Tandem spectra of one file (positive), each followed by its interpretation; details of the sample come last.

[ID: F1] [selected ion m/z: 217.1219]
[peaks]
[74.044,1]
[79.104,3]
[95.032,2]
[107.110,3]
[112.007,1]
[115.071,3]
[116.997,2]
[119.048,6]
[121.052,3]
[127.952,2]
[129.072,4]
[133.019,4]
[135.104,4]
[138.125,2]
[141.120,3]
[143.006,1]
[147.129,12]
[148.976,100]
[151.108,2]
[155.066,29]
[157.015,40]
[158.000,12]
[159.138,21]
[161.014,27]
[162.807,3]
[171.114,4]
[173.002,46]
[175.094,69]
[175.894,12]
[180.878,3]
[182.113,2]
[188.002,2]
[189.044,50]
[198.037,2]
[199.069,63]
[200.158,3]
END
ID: The ion is C14H17O2+. A better scan would help confirm this. Some main peaks are unassigned, so the spectrum may be mixed. RT = 389 s

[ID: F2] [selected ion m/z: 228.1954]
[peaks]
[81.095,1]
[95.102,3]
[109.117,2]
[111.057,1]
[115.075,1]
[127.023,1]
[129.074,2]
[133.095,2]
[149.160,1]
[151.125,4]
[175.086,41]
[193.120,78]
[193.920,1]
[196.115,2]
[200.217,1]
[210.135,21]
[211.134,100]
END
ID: The ion is C13H26NO2+. A better scan would help confirm this. Some main peaks are unassigned, so the spectrum may be mixed. RT = 331 s

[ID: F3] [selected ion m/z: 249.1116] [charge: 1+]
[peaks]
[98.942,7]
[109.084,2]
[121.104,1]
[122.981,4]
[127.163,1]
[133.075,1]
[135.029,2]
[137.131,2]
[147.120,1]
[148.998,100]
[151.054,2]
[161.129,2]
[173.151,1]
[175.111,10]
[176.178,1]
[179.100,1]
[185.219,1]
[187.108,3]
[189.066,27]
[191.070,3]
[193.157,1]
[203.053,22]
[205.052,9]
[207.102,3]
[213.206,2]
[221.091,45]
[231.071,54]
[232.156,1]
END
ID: The ion is C14H17O4+. A better scan would help confirm this. Some main peaks are unassigned, so the spectrum may be mixed. RT = 337 s

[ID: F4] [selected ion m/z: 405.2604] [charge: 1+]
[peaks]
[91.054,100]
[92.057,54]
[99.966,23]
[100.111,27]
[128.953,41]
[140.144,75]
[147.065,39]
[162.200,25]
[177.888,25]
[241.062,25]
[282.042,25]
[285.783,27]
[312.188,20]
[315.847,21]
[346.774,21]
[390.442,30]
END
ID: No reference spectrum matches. No confident formula. By mass alone: 140.144 C9H18N+, 91.054 C7H7+. RT = 327 s

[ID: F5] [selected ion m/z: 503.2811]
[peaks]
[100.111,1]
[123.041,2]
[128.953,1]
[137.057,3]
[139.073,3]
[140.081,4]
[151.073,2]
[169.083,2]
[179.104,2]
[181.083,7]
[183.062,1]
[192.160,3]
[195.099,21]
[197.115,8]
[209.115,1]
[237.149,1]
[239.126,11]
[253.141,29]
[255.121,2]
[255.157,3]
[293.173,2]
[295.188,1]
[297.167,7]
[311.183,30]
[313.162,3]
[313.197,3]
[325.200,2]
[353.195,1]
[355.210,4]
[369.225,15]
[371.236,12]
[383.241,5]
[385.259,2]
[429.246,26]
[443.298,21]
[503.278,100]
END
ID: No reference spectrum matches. No confident formula. RT = 318 s

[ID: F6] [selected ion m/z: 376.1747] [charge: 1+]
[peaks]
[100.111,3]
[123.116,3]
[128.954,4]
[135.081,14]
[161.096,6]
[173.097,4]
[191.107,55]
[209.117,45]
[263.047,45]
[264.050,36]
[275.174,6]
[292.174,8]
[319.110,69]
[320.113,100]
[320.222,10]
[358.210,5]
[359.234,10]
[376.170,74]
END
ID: Best ion formula, uncertain: C20H26NO6+. A better scan would help confirm this. Estimated probability 0.69. RT = 349 s.
Peaks:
  320.113 C16H18NO6+ (loss of C4H8)
  264.050 C12H10NO6+ (loss of C8H16)
  209.117 C12H17O3+ (loss of C8H9NO3)
  191.107 C12H15O2+ (loss of C8H11NO4)
  173.097 C12H13O+
  161.096 C11H13O+
  135.081 C9H11O+

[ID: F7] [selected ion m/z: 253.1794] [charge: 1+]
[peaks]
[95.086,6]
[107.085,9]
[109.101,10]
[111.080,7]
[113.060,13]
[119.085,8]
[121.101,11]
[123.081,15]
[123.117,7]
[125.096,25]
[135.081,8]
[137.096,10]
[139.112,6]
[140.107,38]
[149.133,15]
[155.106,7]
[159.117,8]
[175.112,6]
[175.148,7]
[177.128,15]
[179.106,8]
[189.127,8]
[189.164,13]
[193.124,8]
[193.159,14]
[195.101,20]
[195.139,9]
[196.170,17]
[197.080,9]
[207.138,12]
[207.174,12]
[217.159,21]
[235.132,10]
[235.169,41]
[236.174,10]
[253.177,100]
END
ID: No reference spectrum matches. No confident formula. Mass differences fit H2O to 235.169, 2 H2O to 217.159, C2H4O2 to 193.159, CH2O2 + H2O to 189.164. By mass alone: 149.133 C11H17+, 139.112 C9H15O+, 137.096 C9H13O+, 135.081 C9H11O+, 125.096 C8H13O+, 123.117 C9H15+, 123.081 C8H11O+, 121.101 C9H13+, 119.085 C9H11+, 113.060 C6H9O2+, 111.080 C7H11O+, 109.101 C8H13+, 107.085 C8H11+, 95.086 C7H11+. RT = 341 s

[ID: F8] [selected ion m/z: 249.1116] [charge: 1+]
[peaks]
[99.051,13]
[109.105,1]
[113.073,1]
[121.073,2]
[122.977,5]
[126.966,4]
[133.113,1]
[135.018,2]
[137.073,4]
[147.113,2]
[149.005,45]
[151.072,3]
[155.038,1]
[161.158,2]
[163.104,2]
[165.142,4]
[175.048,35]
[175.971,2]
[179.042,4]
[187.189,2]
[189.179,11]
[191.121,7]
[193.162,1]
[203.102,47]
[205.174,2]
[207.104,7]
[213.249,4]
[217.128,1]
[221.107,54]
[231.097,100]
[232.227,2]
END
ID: The ion is C14H17O4+. A better scan would help confirm this. Some main peaks are unassigned, so the spectrum may be mixed. RT = 393 s

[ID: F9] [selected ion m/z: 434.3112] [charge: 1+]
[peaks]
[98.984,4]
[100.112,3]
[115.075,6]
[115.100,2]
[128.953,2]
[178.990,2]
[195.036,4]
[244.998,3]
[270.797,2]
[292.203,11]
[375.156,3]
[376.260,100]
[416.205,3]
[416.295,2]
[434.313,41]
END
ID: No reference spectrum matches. No confident formula. By mass alone: 115.075 C6H11O2+. RT = 409 s

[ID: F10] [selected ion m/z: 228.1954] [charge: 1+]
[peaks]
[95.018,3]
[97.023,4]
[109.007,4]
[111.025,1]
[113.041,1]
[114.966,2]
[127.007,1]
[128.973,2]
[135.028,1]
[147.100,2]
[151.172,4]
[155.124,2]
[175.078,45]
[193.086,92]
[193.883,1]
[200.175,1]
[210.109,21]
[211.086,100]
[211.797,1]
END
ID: Best ion formula, uncertain: C13H26NO2+. A better scan would help confirm this. Some main peaks are unassigned, so the spectrum may be mixed. RT = 392 s

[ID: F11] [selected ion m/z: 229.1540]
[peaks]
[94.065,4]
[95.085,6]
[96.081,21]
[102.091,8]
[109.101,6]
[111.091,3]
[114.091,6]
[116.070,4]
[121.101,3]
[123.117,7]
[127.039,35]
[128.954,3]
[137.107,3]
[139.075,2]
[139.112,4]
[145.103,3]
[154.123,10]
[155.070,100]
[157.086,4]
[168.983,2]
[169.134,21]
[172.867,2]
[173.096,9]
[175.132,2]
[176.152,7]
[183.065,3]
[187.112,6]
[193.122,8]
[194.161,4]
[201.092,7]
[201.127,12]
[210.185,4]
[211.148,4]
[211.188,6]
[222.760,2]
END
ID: The ion is C11H21N2O3+. A better scan would help confirm this. Estimated probability 0.91. RT = 308 s.
Peaks:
  169.134 C9H17N2O+ (loss of C2H4O2)
  155.070 C8H11O3+ (loss of C3H10N2)
  154.123 C9H16NO+ (loss of C2H5NO2)
  127.039 C6H7O3+ (loss of C5H14N2)
  123.117 C9H15+ (loss of C2H6N2O3)
  114.091 C6H12NO+ (loss of C5H9NO2)
  109.101 C8H13+ (loss of C3H8N2O3)
  102.091 C5H12NO+ (loss of C6H9NO2)
  96.081 C6H10N+ (loss of C5H11NO3)
  95.085 C7H11+ (loss of C4H10N2O3)

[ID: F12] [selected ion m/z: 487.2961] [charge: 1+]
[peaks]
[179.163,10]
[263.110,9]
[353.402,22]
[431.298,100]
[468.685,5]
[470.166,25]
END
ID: Best ion formula, uncertain: C29H44O4P+. A better scan would help confirm this. Some main peaks are unassigned, so the spectrum may be mixed. RT = 384 s

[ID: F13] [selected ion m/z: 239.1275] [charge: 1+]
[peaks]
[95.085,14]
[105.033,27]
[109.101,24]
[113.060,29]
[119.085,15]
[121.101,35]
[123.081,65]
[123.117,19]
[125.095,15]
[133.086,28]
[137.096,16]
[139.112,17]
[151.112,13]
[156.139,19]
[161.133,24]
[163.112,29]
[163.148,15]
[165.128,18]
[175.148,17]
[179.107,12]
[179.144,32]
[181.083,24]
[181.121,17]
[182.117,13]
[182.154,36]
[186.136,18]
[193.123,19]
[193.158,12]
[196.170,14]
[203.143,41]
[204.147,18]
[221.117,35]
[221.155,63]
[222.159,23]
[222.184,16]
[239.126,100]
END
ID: Ion C13H19O4+, likely [M+H]+ of C13H18O4; structure open. Estimated probability 0.85. RT = 355 s.
Peaks:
  239.126 precursor
  221.117 C13H17O3+ (loss of H2O)
  193.123 C12H17O2+ (loss of CH2O2)
  179.107 C11H15O2+ (loss of C2H4O2)
  165.128 C11H17O+ (loss of C2H2O3)
  163.112 C11H15O+ (loss of C2H4O3)
  161.133 C12H17+ (loss of CH2O4)
  151.112 C10H15O+ (loss of C3H4O3)
  139.112 C9H15O+ (loss of C4H4O3)
  137.096 C9H13O+ (loss of C4H6O3)
  133.086 C6H13O3+ (loss of C7H6O)
  125.095 C8H13O+ (loss of C5H6O3)
  123.117 C9H15+ (loss of C4H4O4)
  123.081 C8H11O+ (loss of C5H8O3)
  121.101 C9H13+ (loss of C4H6O4)
  119.085 C9H11+ (loss of C4H8O4)
  113.060 C6H9O2+ (loss of C7H10O2)
  109.101 C8H13+ (loss of C5H6O4)
  105.033 C7H5O+ (loss of C6H14O3)
  95.085 C7H11+ (loss of C6H8O4)

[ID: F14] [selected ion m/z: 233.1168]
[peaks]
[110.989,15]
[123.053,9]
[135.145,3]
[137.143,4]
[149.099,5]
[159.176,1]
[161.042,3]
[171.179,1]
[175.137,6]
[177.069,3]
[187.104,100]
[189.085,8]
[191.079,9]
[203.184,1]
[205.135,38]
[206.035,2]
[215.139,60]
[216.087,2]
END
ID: The ion is C14H17O3+. A better scan would help confirm this. Some main peaks are unassigned, so the spectrum may be mixed. RT = 335 s

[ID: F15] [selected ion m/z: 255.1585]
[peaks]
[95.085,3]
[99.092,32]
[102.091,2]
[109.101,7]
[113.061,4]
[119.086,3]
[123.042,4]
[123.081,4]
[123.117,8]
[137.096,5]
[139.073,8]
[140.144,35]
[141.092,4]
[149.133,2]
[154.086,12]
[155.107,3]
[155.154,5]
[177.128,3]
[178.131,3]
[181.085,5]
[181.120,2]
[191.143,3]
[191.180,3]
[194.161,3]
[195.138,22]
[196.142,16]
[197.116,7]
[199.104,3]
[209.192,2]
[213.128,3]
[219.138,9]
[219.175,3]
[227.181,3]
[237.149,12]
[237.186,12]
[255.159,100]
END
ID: Best ion formula, uncertain: C14H23O4+. A better scan would help confirm this. RT = 345 s

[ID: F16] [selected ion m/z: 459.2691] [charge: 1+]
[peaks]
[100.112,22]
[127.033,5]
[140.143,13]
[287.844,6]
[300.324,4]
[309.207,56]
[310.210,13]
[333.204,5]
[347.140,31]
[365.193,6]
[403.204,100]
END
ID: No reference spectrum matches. No confident formula. By mass alone: 140.143 C9H18N+, 100.112 C6H14N+. RT = 426 s

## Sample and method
Organism or sample type: Homo sapiens
Instrument: LTQ Orbitrap Velos
Method: lipidomics, positive mode
Time: 12 hours
Material: Calu-3 2B4 cells
Treatment: MERS-CoV delta4b mutant infection
Data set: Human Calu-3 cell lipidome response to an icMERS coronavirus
